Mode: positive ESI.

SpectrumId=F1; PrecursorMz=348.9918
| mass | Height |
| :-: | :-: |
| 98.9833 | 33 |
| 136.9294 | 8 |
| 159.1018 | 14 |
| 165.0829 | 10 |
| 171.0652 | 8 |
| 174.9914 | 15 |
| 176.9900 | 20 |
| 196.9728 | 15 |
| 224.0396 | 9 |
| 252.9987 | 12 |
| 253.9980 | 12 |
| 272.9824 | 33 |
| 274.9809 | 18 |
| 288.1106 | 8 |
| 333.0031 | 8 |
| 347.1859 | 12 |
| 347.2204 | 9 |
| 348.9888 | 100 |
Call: Tentative composition C9H18Cl3NaO4P+. This ion alone may not settle the call. Eluted at 4.9 min.

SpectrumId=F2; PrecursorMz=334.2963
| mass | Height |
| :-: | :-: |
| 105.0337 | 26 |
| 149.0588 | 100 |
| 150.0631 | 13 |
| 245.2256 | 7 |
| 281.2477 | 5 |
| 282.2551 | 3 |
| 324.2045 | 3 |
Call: Tentative composition C18H40NO4+. Eluted at 5.4 min.

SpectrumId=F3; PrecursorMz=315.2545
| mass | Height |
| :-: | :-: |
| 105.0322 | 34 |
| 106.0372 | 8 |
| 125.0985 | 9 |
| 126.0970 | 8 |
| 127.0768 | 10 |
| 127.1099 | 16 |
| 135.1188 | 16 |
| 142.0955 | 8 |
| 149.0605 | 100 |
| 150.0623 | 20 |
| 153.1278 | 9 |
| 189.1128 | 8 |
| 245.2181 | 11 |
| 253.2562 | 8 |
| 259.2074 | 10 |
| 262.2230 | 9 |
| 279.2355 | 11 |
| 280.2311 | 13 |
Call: Tentative composition C18H35O4+. This scan alone may not settle the call. Eluted at 5.5 min.

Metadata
Organism: Homo sapiens
Instrument: maXis
Material: skin swab
Title: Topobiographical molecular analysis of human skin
